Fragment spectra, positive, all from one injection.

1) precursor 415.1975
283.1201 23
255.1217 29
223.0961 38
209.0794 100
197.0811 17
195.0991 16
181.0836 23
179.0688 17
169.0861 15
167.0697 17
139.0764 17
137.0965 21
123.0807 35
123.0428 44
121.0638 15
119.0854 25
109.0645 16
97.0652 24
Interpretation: Candidate ion formulas, none certain: C21H27N4O5+ (96% of fragment height). RT = 565 s

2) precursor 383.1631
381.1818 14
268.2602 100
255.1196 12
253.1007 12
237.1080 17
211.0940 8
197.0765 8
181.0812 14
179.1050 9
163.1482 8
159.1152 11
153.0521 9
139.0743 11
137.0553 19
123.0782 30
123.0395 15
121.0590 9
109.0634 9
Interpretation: No annotation. RT = 373 s

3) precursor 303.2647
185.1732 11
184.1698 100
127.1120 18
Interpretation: Tentatively CCCCCCCC(=O)NCCC[N+](C)(C)CC(O)CO (C16H35N2O3, [M]+). (p = 0.51). RT = 243 s.
Chance of each structure for C16H35N2O3 [M]+: CCCCCCCC(=O)NCCC[N+](C)(C)CC(O)CO 51%; something else 49%
Peak formulas, by exact mass: 184.1698 C11H22NO+; 127.1120 C8H15O+

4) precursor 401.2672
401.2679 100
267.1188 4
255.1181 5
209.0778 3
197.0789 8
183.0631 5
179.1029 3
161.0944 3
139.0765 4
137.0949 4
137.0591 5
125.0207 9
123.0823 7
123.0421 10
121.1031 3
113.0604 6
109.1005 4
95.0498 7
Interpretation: Best ion formula, uncertain: C23H38NaO4+. This ion alone may not settle the call. (p = 0.70). RT = 500 s.
Peak formulas, by exact mass: 401.2679 precursor; 183.0631 C7H12NaO4+; 179.1029 C9H16NaO2+; 161.0944 C9H14NaO+; 139.0765 C8H11O2+; 125.0207 C4H6NaO3+; 113.0604 C6H9O2+; 95.0498 C6H7O+

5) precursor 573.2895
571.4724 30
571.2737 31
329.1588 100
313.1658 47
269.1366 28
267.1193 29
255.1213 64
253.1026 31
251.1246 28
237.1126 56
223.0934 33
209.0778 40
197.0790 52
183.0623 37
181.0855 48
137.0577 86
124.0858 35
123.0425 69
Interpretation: Candidate ion formulas, none certain: C26H46NaO12+ (96% of fragment height). RT = 720 s

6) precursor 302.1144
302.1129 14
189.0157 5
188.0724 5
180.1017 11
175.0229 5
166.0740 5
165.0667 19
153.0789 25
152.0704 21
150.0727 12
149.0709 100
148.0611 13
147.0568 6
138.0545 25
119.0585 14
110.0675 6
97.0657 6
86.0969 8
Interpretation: Tentatively Cc1ncc(CO)c(C=NNc2ccc(C(=O)O)cc2)c1O (C15H15N3O4, [M+H]+). (p = 0.51). RT = 217 s.
Chance of each structure for C15H15N3O4 [M+H]+: Cc1ncc(CO)c(C=NNc2ccc(C(=O)O)cc2)c1O 51%; Cc1ncc(CO)c(C=NN=Cc2ccc(O)c(O)c2)c1O 6%; Cc1ncc(CO)c(C=NNC(=O)c2ccc(O)cc2)c1O 4%; Cc1ncc(CO)c(C=NNc2cccc(C(=O)O)c2)c1O 3%; something else 36%
Peak formulas, by exact mass: 302.1129 precursor; 188.0724 C11H10NO2+; 165.0667 C8H9N2O2+; 152.0704 C8H10NO2+; 149.0709 C8H9N2O+; 148.0611 C5H10NO4+; 147.0568 C8H7N2O+; 138.0545 C7H8NO2+; 97.0657 C6H9O+

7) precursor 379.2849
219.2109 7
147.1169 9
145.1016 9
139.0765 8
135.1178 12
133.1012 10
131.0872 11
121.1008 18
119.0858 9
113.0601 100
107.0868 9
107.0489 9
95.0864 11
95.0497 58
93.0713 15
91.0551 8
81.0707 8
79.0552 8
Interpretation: Ion C23H39O4+, likely [M+H]+ of C23H38O4; structure open. (p = 0.71). RT = 499 s.
Chance of each structure for C23H38O4 [M+H]+: Persenone A, CCCCCC=CCC=CCCCCCC=CC(=O)CC(O)COC(C)=O 37%; something else 63%
Peak formulas, by exact mass: 219.2109 C16H27+; 147.1169 C11H15+; 145.1016 C11H13+; 139.0765 C8H11O2+; 135.1178 C10H15+; 133.1012 C10H13+; 131.0872 C10H11+; 121.1008 C9H13+; 119.0858 C9H11+; 113.0601 C6H9O2+; 107.0868 C8H11+; 107.0489 C7H7O+; 95.0864 C7H11+; 95.0497 C6H7O+; 93.0713 C7H9+; 91.0551 C7H7+; 81.0707 C6H9+; 79.0552 C6H7+

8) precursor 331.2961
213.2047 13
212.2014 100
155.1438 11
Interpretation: Tentatively CCCCCCCCCC(=O)NCCC[N+](C)(C)CC(O)CO (C18H39N2O3, [M]+). Likely class: Fatty Acyls. (p = 0.51). RT = 293 s.
Chance of each structure for C18H39N2O3 [M]+: CCCCCCCCCC(=O)NCCC[N+](C)(C)CC(O)CO 51%; something else 49%
Peak formulas, by exact mass: 212.2014 C13H26NO+; 155.1438 C10H19O+

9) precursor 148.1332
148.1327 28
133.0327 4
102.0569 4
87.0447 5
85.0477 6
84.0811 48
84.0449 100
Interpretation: Best ion formula, uncertain: C7H18NO2+. This spectrum alone may not be enough to confirm it. Some main peaks are unassigned, so the spectrum may be mixed. RT = 14 s

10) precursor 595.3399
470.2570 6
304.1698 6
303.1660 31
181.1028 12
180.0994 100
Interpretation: Best ion formula, uncertain: C33H45N4O6+. The selected precursor is its M+2 isotope peak. (p = 0.67). RT = 347 s

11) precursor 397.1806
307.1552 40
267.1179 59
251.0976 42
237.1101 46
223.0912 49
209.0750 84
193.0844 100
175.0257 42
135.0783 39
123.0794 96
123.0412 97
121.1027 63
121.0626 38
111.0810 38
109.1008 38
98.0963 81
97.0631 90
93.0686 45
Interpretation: Best ion formula, uncertain: C18H30NaO8+. This spectrum alone may not be enough to confirm it. (p = 0.62). RT = 330 s.
Peak formulas, by exact mass: 175.0257 C6H7O6+; 135.0783 C7H12NaO+; 121.1027 C9H13+; 121.0626 C6H10NaO+; 111.0810 C7H11O+; 109.1008 C8H13+; 97.0631 C4H10NaO+

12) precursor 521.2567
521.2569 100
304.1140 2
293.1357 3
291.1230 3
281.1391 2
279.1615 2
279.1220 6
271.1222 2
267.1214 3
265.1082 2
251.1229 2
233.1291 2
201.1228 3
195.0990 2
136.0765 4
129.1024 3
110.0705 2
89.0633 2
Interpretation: No confident match or formula. RT = 216 s

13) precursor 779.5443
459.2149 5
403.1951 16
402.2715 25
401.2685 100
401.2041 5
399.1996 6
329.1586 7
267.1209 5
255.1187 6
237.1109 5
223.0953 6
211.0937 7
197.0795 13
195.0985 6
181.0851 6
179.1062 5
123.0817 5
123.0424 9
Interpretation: Best ion formula, uncertain: C46H76NaO8+. This ion alone may not settle the call. (p = 0.68). RT = 501 s.
Peak formulas, by exact mass: 403.1951 C26H27O4+; 211.0937 C9H16NaO4+

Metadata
Organism or sample type: Homo sapiens
Acquired on: maXis
Sample: extract: 90% ethanol, resuspended in 50% methanol; method: C18 RP-UHPLC, positive ESI, Bruker maXis Impact HD; material: feces (swab extract)
Dataset: feeding study
Accession: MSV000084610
